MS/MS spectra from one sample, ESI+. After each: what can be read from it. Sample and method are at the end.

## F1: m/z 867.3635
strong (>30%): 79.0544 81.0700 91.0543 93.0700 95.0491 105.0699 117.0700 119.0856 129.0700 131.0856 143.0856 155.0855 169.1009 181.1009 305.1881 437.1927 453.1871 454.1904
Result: Small ions: 169.1009 C13H13+, 155.0855 C12H11+, 143.0856 C11H11+, 131.0856 C10H11+, 129.0700 C10H9+, 119.0856 C9H11+, 117.0700 C9H9+, 105.0699 C8H9+, 93.0700 C7H9+, 91.0543 C7H7+, 81.0700 C6H9+, 79.0544 C6H7+. Eluted at 222 s.

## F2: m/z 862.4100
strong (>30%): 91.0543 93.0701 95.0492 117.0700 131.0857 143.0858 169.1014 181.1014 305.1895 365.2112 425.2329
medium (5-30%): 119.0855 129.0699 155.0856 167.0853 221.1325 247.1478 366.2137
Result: Small ions: 169.1014 C13H13+, 155.0856 C12H11+, 143.0858 C11H11+, 131.0857 C10H11+, 129.0699 C10H9+, 119.0855 C9H11+, 117.0700 C9H9+, 93.0701 C7H9+, 91.0543 C7H7+. Eluted at 222 s.

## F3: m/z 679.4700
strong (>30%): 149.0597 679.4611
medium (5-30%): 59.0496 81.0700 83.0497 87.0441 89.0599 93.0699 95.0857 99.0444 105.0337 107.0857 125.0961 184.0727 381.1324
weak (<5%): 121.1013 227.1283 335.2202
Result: Small ions: 121.1013 C9H13+, 107.0857 C8H11+, 95.0857 C7H11+, 93.0699 C7H9+, 89.0599 C4H9O2+, 87.0441 C4H7O2+, 83.0497 C5H7O+, 81.0700 C6H9+, 59.0496 C3H7O+. Eluted at 223 s.

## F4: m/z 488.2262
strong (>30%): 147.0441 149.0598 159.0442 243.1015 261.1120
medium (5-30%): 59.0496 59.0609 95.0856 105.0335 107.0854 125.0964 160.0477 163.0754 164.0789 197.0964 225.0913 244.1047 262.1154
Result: Small ions: 107.0854 C8H11+, 95.0856 C7H11+, 59.0609 C2H7N2+, 59.0496 C3H7O+. Eluted at 223 s.

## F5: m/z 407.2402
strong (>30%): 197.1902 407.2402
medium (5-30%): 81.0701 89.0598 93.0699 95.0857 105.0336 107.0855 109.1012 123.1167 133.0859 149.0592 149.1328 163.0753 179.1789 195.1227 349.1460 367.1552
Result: Tentative composition C21H36NaO6+. Confidence 0.64. Eluted at 224 s.
Assigned peaks: 81.0701 C6H9+ | 93.0699 C7H9+ | 95.0857 C7H11+ | 105.0336 C7H5O+ | 107.0855 C8H11+ | 109.1012 C8H13+ | 123.1167 C9H15+ | 149.0592 C9H9O2+ | 149.1328 C11H17+ | 163.0753 C10H11O2+ | 179.1789 C13H23+ | 195.1227 C8H19O5+ | 197.1902 C13H25O+ | 407.2402 C21H36NaO6+ (precursor)

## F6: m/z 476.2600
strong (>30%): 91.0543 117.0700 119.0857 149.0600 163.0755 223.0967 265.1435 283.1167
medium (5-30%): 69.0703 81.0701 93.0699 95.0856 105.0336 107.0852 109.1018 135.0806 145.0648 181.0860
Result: Small ions: 119.0857 C9H11+, 117.0700 C9H9+, 109.1018 C8H13+, 107.0852 C8H11+, 95.0856 C7H11+, 93.0699 C7H9+, 91.0543 C7H7+, 81.0701 C6H9+, 69.0703 C5H9+. Eluted at 224 s.

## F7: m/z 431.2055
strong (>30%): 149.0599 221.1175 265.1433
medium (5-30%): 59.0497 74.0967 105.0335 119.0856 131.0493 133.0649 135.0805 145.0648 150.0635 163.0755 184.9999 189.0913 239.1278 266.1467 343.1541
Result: Tentative composition C24H31O7+. A better scan would help confirm this. Confidence 0.75. Eluted at 224 s.
Assigned peaks: 59.0497 C3H7O+ | 105.0335 C7H5O+ | 119.0856 C9H11+ | 131.0493 C9H7O+ | 133.0649 C9H9O+ | 135.0805 C9H11O+ | 145.0648 C10H9O+ | 149.0599 C9H9O2+ | 163.0755 C10H11O2+ | 189.0913 C12H13O2+ | 221.1175 C13H17O3+ | 239.1278 C13H19O4+ (loss of C11H12O3) | 265.1433 C15H21O4+ (loss of C9H10O3) | 343.1541 C20H23O5+ (loss of C4H8O2)

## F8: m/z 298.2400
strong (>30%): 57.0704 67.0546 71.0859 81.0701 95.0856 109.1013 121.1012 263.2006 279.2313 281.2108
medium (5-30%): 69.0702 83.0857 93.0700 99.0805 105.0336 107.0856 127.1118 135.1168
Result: Tentative composition C17H32NO3+. This ion alone may not settle the call. Confidence 0.54. Eluted at 225 s.
Assigned peaks: 57.0704 C4H9+ | 67.0546 C5H7+ | 69.0702 C5H9+ | 71.0859 C5H11+ | 81.0701 C6H9+ | 83.0857 C6H11+ | 93.0700 C7H9+ | 95.0856 C7H11+ | 99.0805 C6H11O+ (loss of C11H21NO2) | 105.0336 C7H5O+ (loss of C10H27NO2) | 107.0856 C8H11+ (loss of C9H21NO3) | 109.1013 C8H13+ (loss of C9H19NO3) | 121.1012 C9H13+ (loss of C8H19NO3) | 127.1118 C8H15O+ (loss of C9H17NO2) | 135.1168 C10H15+ (loss of C7H17NO3) | 263.2006 C17H27O2+ (loss of H2O + NH3) | 281.2108 C17H29O3+ (loss of NH3)

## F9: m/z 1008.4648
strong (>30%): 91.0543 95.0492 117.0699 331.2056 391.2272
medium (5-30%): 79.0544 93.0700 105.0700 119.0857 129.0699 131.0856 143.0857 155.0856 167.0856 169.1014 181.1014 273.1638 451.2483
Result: Small ions: 169.1014 C13H13+, 155.0856 C12H11+, 143.0857 C11H11+, 131.0856 C10H11+, 129.0699 C10H9+, 119.0857 C9H11+, 117.0699 C9H9+, 105.0700 C8H9+, 93.0700 C7H9+, 91.0543 C7H7+, 79.0544 C6H7+. Eluted at 225 s.

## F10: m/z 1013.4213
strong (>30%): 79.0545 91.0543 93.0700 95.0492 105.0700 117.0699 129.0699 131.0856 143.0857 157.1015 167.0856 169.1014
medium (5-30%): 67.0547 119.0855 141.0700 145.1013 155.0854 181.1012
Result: Small ions: 169.1014 C13H13+, 157.1015 C12H13+, 155.0854 C12H11+, 145.1013 C11H13+, 143.0857 C11H11+, 141.0700 C11H9+, 131.0856 C10H11+, 129.0699 C10H9+, 119.0855 C9H11+, 117.0699 C9H9+, 105.0700 C8H9+, 93.0700 C7H9+, 91.0543 C7H7+, 79.0545 C6H7+, 67.0547 C5H7+. Eluted at 225 s.

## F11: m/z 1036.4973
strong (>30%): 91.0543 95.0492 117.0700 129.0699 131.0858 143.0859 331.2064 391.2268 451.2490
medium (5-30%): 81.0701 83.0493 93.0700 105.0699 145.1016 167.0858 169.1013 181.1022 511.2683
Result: Small ions: 169.1013 C13H13+, 145.1016 C11H13+, 143.0859 C11H11+, 131.0858 C10H11+, 129.0699 C10H9+, 117.0700 C9H9+, 105.0699 C8H9+, 93.0700 C7H9+, 91.0543 C7H7+, 81.0701 C6H9+. Eluted at 225 s.

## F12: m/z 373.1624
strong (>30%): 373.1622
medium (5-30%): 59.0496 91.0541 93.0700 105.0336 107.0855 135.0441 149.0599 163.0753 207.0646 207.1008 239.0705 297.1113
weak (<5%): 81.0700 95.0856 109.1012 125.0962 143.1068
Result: Tentative composition C21H25O6+. A better scan would help confirm this. Confidence 0.57. Eluted at 225 s.
Assigned peaks: 59.0496 C3H7O+ | 81.0700 C6H9+ | 91.0541 C7H7+ | 93.0700 C7H9+ | 95.0856 C7H11+ | 105.0336 C7H5O+ | 107.0855 C8H11+ | 109.1012 C8H13+ | 125.0962 C8H13O+ | 135.0441 C8H7O2+ | 143.1068 C8H15O2+ | 149.0599 C9H9O2+ | 163.0753 C10H11O2+ | 207.0646 C11H11O4+ (loss of C10H14O2) | 207.1008 C12H15O3+ (loss of C9H10O3) | 239.0705 C15H11O3+ (loss of C6H14O3) | 297.1113 C18H17O4+ (loss of C3H8O2) | 373.1622 C21H25O6+ (precursor)

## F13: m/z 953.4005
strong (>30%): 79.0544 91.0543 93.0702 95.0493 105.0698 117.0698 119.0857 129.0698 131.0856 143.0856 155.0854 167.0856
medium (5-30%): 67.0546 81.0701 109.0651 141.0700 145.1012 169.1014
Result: Small ions: 169.1014 C13H13+, 155.0854 C12H11+, 145.1012 C11H13+, 143.0856 C11H11+, 141.0700 C11H9+, 131.0856 C10H11+, 129.0698 C10H9+, 119.0857 C9H11+, 117.0698 C9H9+, 105.0698 C8H9+, 93.0702 C7H9+, 91.0543 C7H7+, 81.0701 C6H9+, 79.0544 C6H7+, 67.0546 C5H7+. Eluted at 226 s.

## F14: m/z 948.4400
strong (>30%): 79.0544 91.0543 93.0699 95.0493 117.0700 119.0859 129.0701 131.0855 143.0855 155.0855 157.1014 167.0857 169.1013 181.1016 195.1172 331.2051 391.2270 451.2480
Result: Small ions: 169.1013 C13H13+, 157.1014 C12H13+, 155.0855 C12H11+, 143.0855 C11H11+, 131.0855 C10H11+, 129.0701 C10H9+, 119.0859 C9H11+, 117.0700 C9H9+, 93.0699 C7H9+, 91.0543 C7H7+, 79.0544 C6H7+. Eluted at 227 s.

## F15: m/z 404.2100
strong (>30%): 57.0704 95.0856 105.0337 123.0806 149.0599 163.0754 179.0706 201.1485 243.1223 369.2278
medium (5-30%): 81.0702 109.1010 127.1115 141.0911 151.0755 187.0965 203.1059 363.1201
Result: Likely formula C22H26O6 ([M+NH4]+, ion C22H30NO6+). A better scan would help confirm this. Confidence 0.71. Eluted at 227 s.
Assigned peaks: 57.0704 C4H9+ | 81.0702 C6H9+ | 95.0856 C7H11+ | 105.0337 C7H5O+ | 109.1010 C8H13+ | 123.0806 C8H11O+ | 127.1115 C8H15O+ | 141.0911 C8H13O2+ | 149.0599 C9H9O2+ | 151.0755 C9H11O2+ | 163.0754 C10H11O2+ | 179.0706 C10H11O3+ | 187.0965 C9H15O4+ | 201.1485 C11H21O3+ | 203.1059 C13H15O2+ | 243.1223 C12H19O5+ (loss of C10H11NO)

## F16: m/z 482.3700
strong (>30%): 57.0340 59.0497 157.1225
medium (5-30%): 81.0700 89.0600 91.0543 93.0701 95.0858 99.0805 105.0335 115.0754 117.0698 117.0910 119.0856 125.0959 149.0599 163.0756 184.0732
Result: Likely formula C24H48O8 ([M+NH4]+, ion C24H52NO8+). Confidence 0.83. Eluted at 227 s.
Structure candidates for C24H48O8 [M+NH4]+, most likely first: C=CCOCC(C)OCC(C)OCC(C)OCC(C)OCC(C)OCC(C)OCC(C)O (in silico): 0.10 | 1,5,9,13,17,21,25,29-octaoxacyclodotriacontane, C1COCCCOCCCOCCCOCCCOCCCOCCCOCCCOC1: 0.08 | other: 0.82
Assigned peaks: 57.0340 C3H5O+ | 59.0497 C3H7O+ | 81.0700 C6H9+ | 89.0600 C4H9O2+ | 91.0543 C7H7+ | 93.0701 C7H9+ | 95.0858 C7H11+ | 99.0805 C6H11O+ | 105.0335 C7H5O+ | 115.0754 C6H11O2+ | 117.0698 C9H9+ | 117.0910 C6H13O2+ | 119.0856 C9H11+ | 125.0959 C8H13O+ | 149.0599 C9H9O2+ | 157.1225 C9H17O2+ | 163.0756 C10H11O2+ | 184.0732 C9H12O4+•

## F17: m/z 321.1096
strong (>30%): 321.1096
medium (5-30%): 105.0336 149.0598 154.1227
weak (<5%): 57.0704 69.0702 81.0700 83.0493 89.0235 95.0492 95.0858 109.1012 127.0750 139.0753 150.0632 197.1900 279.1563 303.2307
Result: Tentative composition C15H22KO5+. Confidence 0.81. Eluted at 228 s.
Assigned peaks: 57.0704 C4H9+ | 69.0702 C5H9+ | 81.0700 C6H9+ | 83.0493 C5H7O+ | 89.0235 C3H5O3+ | 95.0492 C6H7O+ | 95.0858 C7H11+ | 105.0336 C7H5O+ | 109.1012 C8H13+ | 127.0750 C7H11O2+ (loss of C8H11KO3) | 139.0753 C8H11O2+ (loss of C7H11KO3) | 149.0598 C9H9O2+ (loss of C6H13KO3) | 321.1096 C15H22KO5+ (precursor)

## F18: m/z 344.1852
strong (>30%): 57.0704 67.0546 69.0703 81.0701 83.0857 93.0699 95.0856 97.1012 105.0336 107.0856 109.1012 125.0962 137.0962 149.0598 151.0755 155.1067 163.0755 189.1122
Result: Likely formula C20H22O4 ([M+NH4]+, ion C20H26NO4+). Confidence 0.85. Eluted at 228 s.
Assigned peaks: 57.0704 C4H9+ | 67.0546 C5H7+ | 69.0703 C5H9+ | 81.0701 C6H9+ | 83.0857 C6H11+ | 93.0699 C7H9+ | 95.0856 C7H11+ | 97.1012 C7H13+ | 105.0336 C7H5O+ | 107.0856 C8H11+ | 109.1012 C8H13+ | 125.0962 C8H13O+ | 137.0962 C9H13O+ | 149.0598 C9H9O2+ (loss of C11H17NO2) | 151.0755 C9H11O2+ (loss of C11H15NO2) | 155.1067 C9H15O2+ (loss of C11H11NO2) | 163.0755 C10H11O2+ (loss of C10H15NO2) | 189.1122 C9H17O4+ (loss of C11H9N)

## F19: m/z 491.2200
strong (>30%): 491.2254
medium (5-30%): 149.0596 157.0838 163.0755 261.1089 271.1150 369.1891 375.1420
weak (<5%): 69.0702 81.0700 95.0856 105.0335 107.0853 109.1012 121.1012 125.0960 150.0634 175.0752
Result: Small ions: 121.1012 C9H13+, 109.1012 C8H13+, 107.0853 C8H11+, 95.0856 C7H11+, 81.0700 C6H9+, 69.0702 C5H9+. Eluted at 228 s.

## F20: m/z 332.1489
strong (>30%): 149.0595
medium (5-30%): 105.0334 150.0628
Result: Tentatively Diethylene glycol dibenzoate, O=C(OCCOCCOC(=O)c1ccccc1)c1ccccc1 (C18H18O5, [M+NH4]+). Likely class: Benzene and substituted derivatives. Confidence 0.70. Eluted at 229 s.
Structure candidates for C18H18O5 [M+NH4]+, most likely first: Diethylene glycol dibenzoate, O=C(OCCOCCOC(=O)c1ccccc1)c1ccccc1: 0.70 | other: 0.30
Assigned peaks: 105.0334 C7H5O+ | 149.0595 C9H9O2+ (loss of C9H13NO3)

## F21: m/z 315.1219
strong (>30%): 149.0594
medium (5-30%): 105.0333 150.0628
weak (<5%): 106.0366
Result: [M+H]+ of C18H18O5, probably Diethylene glycol dibenzoate, O=C(OCCOCCOC(=O)c1ccccc1)c1ccccc1. Confidence 0.84. Eluted at 229 s.
Structure candidates for C18H18O5 [M+H]+, most likely first: Diethylene glycol dibenzoate, O=C(OCCOCCOC(=O)c1ccccc1)c1ccccc1: 0.84 | other: 0.16
Assigned peaks: 105.0333 C7H5O+ benzoyl | 149.0594 C9H9O2+ (piece *CCOC(=O)c1ccccc1)

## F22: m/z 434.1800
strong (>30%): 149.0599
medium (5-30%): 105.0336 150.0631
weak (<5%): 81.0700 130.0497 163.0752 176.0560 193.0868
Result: Unknown. Eluted at 229 s.

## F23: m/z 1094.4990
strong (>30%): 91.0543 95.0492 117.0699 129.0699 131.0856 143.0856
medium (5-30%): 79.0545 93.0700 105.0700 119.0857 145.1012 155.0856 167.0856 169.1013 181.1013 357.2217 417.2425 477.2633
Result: Small ions: 169.1013 C13H13+, 155.0856 C12H11+, 145.1012 C11H13+, 143.0856 C11H11+, 131.0856 C10H11+, 129.0699 C10H9+, 119.0857 C9H11+, 117.0699 C9H9+, 105.0700 C8H9+, 93.0700 C7H9+, 91.0543 C7H7+, 79.0545 C6H7+. Eluted at 230 s.

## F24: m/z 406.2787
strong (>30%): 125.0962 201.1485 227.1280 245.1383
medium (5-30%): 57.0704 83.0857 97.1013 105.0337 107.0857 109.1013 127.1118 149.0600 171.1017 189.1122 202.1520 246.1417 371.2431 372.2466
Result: Tentative composition C20H40NO7+. Eluted at 230 s.
Assigned peaks: 57.0704 C4H9+ | 83.0857 C6H11+ | 97.1013 C7H13+ | 105.0337 C7H5O+ | 107.0857 C8H11+ | 109.1013 C8H13+ | 125.0962 C8H13O+ | 127.1118 C8H15O+ | 149.0600 C9H9O2+ | 171.1017 C9H15O3+ | 189.1122 C9H17O4+ | 201.1485 C11H21O3+ | 245.1383 C12H21O5+ (loss of C8H19NO2) | 371.2431 C20H35O6+ (loss of H2O + NH3)

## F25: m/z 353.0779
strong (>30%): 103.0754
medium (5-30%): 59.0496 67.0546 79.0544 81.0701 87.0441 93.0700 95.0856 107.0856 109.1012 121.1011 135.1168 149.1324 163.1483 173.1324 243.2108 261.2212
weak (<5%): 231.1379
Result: Tentatively Diethylene glycol dibenzoate, O=C(OCCOCCOC(=O)c1ccccc1)c1ccccc1 (C18H18O5, [M+K]+). This ion alone may not settle the call. Confidence 0.63. Eluted at 231 s.
Assigned peaks: 59.0496 C3H7O+ | 67.0546 C5H7+ | 79.0544 C6H7+ | 81.0701 C6H9+ | 87.0441 C4H7O2+ | 93.0700 C7H9+ | 95.0856 C7H11+ | 103.0754 C5H11O2+ | 107.0856 C8H11+ | 109.1012 C8H13+ | 121.1011 C9H13+ | 135.1168 C10H15+

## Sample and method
Source: Homo sapiens
Instrument: Q Exactive
Extract: ethanol-water (9:1)
Time: day 3
Method: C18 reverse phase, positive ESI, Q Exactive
Material: oral cavity swab
Keywords: SEED, untargeted metabolomics, fecal
